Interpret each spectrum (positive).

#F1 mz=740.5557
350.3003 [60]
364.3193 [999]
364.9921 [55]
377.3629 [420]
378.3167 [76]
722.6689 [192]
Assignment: Ion formula probably C42H79NO7P+. A better scan would help confirm this. (p = 0.68). RT 3538 s.
Annotated peaks: 364.3193 C23H42NO2+

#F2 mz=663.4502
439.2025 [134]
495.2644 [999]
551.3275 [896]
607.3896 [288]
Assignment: Likely Tris(2,4-di-tert-butylphenyl)phosphate, CC(C)(C)c1ccc(OP(=O)(Oc2ccc(C(C)(C)C)cc2C(C)(C)C)Oc2ccc(C(C)(C)C)cc2C(C)(C)C)c(C(C)(C)C)c1 (C42H63O4P, [M+H]+). Likely class: Organic phosphoric acids and derivatives. (p = 0.80). RT 3573 s.
Annotated peaks: 439.2025 C26H32O4P+ | 495.2644 C30H40O4P+ | 551.3275 C34H48O4P+ | 607.3896 C38H56O4P+ (loss of C4H8)
Chance of each structure for C42H63O4P [M+H]+: Tris(2,4-di-tert-butylphenyl)phosphate, CC(C)(C)c1ccc(OP(=O)(Oc2ccc(C(C)(C)C)cc2C(C)(C)C)Oc2ccc(C(C)(C)C)cc2C(C)(C)C)c(C(C)(C)C)c1 0.80 | tris(3,5-ditert-butylphenyl) phosphate, CC(C)(C)c1cc(OP(=O)(Oc2cc(C(C)(C)C)cc(C(C)(C)C)c2)Oc2cc(C(C)(C)C)cc(C(C)(C)C)c2)cc(C(C)(C)C)c1 0.04 | none of these 0.16

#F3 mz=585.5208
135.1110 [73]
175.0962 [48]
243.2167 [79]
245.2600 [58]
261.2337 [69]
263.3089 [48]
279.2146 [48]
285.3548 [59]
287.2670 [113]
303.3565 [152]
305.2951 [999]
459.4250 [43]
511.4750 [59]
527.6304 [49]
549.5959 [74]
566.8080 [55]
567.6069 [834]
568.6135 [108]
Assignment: Composition C39H69O3+; not identified further. Another ion of the same compound would help confirm this. Much of the strong signal is not assigned to this ion. RT 3433 s.

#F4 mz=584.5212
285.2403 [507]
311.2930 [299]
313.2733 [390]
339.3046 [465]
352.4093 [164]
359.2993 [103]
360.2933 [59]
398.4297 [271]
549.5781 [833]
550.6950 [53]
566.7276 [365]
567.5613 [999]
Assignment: Ion formula probably C35H70NO5+. Much of the strong signal is not assigned to this ion. RT 3571 s.

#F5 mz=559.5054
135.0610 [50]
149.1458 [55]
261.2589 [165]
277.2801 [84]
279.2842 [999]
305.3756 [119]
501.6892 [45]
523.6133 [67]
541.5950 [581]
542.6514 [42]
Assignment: Composition C37H67O3+; not identified further. Another ion of the same compound would help confirm this. Much of the strong signal is not assigned to this ion. RT 3414 s.

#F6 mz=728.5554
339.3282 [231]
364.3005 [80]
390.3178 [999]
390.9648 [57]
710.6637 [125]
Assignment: Composition C41H79NO7P+; not identified further. A better scan would help confirm this. RT 3549 s.

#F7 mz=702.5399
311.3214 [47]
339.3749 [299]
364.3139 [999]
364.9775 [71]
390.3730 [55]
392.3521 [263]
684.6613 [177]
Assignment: Composition C39H77NO7P+; not identified further. A better scan would help confirm this. RT 3564 s.

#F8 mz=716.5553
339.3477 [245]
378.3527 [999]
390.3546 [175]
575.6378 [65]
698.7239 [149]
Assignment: Composition C40H79NO7P+; not identified further. A better scan would help confirm this. RT 3569 s.

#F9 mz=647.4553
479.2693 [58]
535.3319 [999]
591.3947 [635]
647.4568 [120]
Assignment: Likely Irgafos 168, CC(C)(C)c1ccc(OP(Oc2ccc(C(C)(C)C)cc2C(C)(C)C)Oc2ccc(C(C)(C)C)cc2C(C)(C)C)c(C(C)(C)C)c1 (C42H63O3P, [M+H]+). Likely class: Benzene and substituted derivatives. (p = 0.83). RT 3438 s.
Annotated peaks: 479.2693 C30H40O3P+ | 535.3319 C34H48O3P+ | 591.3947 C38H56O3P+ (loss of C4H8) | 647.4568 precursor
Chance of each structure for C42H63O3P [M+H]+: Irgafos 168, CC(C)(C)c1ccc(OP(Oc2ccc(C(C)(C)C)cc2C(C)(C)C)Oc2ccc(C(C)(C)C)cc2C(C)(C)C)c(C(C)(C)C)c1 0.83 | none of these 0.17

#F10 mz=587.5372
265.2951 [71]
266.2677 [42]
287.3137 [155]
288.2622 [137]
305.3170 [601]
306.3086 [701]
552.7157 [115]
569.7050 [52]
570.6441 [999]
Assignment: Ion formula probably C39H71O3+. A better scan would help confirm this. Much of the strong signal is not assigned to this ion. RT 3529 s.

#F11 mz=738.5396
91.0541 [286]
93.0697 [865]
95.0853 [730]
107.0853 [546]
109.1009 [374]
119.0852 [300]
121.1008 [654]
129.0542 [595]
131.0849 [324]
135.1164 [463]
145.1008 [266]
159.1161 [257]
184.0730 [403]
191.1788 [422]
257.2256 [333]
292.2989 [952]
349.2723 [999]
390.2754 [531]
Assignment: Ion C42H77NO7P+, likely [M+H]+ of C42H76NO7P; structure open. Likely class: Glycerophospholipids. (p = 0.98). RT 3444 s.
Annotated peaks: 91.0541 C7H7+ | 93.0697 C7H9+ | 95.0853 C7H11+ | 107.0853 C8H11+ | 109.1009 C8H13+ | 119.0852 C9H11+ | 121.1008 C9H13+ | 129.0542 C6H9O3+ | 131.0849 C10H11+ | 135.1164 C10H15+ | 145.1008 C11H13+ | 159.1161 C12H15+ | 184.0730 C5H15NO4P+ | 191.1788 C14H23+ | 257.2256 C19H29+ | 292.2989 C20H38N+ | 349.2723 C22H37O3+ | 390.2754 C20H41NO4P+

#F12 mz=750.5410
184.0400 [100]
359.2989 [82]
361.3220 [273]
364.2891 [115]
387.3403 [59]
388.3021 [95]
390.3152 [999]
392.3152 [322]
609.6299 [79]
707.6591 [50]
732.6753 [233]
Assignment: Ion formula probably C43H77NO7P+. (p = 0.73). RT 3461 s.
Annotated peaks: 390.3152 C28H40N+ | 392.3152 C24H42NO3+

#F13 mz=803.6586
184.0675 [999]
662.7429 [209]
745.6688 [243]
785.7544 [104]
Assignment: Ion formula probably C45H92N2O7P+. RT 3449 s.

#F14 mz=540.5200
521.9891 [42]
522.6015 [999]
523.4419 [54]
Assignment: Reads as inorganic or metal-containing ion. (p = 0.65). RT 3419 s.

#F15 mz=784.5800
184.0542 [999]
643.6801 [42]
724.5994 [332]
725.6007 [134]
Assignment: Ion formula probably C44H83NO8P+. Much of the strong signal is not assigned to this ion. RT 3447 s.

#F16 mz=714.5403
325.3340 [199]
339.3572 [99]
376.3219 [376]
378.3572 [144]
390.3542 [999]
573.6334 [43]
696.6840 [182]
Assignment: Composition C40H77NO7P+; not identified further. A better scan would help confirm this. RT 3461 s.

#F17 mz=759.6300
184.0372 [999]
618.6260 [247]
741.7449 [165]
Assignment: Likely the lipid PE-Cer 41:1;O2 (C43H87N2O6P, [M+H]+). (p = 0.75). RT 3552 s.
Annotated peaks: 184.0372 C4H11NO5P+

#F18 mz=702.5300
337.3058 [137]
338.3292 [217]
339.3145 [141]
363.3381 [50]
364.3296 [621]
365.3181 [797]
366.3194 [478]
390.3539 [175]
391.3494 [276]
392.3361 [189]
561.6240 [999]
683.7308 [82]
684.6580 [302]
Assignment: Ion formula probably C39H75NO7P+. What was isolated is the M+2 isotope of that ion. RT 3438 s.

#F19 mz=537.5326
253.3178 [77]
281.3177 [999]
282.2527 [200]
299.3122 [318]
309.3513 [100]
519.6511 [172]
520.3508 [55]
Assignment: Composition C34H69N2O2+; not identified further. A better scan would help confirm this. RT 3503 s.

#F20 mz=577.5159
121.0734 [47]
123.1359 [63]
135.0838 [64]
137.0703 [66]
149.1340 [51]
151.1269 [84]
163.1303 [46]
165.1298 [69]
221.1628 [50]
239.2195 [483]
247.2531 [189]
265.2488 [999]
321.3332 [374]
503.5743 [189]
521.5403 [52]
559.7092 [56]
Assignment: Composition C37H69O4+; not identified further. A better scan would help confirm this. RT 3414 s.

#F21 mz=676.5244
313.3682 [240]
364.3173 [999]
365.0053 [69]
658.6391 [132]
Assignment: Composition C37H75NO7P+; not identified further. A better scan would help confirm this. Much of the strong signal is not assigned to this ion. RT 3493 s.

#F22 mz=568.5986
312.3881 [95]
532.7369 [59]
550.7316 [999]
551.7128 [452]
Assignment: Composition C37H78NO2+; not identified further. A better scan would help confirm this. RT 3476 s.

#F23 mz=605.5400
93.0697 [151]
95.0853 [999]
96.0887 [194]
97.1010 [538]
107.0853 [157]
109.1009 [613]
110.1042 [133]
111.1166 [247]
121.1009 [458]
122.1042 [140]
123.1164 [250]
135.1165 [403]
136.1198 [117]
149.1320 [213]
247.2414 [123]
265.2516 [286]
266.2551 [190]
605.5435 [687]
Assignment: Fragments with one fitting formula: 149.1320 C11H17+, 135.1165 C10H15+, 123.1164 C9H15+, 121.1009 C9H13+, 111.1166 C8H15+, 109.1009 C8H13+, 107.0853 C8H11+, 97.1010 C7H13+, 95.0853 C7H11+, 93.0697 C7H9+. Formula candidates: C39H74O2P+ 0.80. The first would be C39H73O2P as [M+H]+. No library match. RT 3438 s.

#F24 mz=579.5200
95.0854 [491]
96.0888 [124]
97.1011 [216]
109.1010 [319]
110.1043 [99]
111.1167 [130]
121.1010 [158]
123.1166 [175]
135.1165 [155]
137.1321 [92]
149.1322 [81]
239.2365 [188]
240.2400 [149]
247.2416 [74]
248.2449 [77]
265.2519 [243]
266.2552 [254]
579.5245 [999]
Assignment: Fragments with one fitting formula: 149.1322 C11H17+, 137.1321 C10H17+, 135.1165 C10H15+, 123.1166 C9H15+, 121.1010 C9H13+, 111.1167 C8H15+, 109.1010 C8H13+, 97.1011 C7H13+, 95.0854 C7H11+. No confident formula. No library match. RT 3427 s.

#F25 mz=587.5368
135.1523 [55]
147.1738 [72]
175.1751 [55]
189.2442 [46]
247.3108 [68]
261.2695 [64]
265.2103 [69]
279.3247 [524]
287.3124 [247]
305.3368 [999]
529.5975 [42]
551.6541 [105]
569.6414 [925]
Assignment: Ion formula probably C39H71O3+. A better scan would help confirm this. Much of the strong signal is not assigned to this ion. RT 3561 s.

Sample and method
Organism or sample type: Homo sapiens
Mass spectrometer: LTQ Orbitrap Velos
Preparation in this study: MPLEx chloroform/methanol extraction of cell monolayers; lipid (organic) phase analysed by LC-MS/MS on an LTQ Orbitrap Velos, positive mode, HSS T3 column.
Sample metadata: treatment: icMERS-CoV infection; time: 24 h; material: primary human airway epithelial cells; method: lipidomics LC-MS/MS positive mode, HSS T3 column, LTQ Orbitrap Velos
Data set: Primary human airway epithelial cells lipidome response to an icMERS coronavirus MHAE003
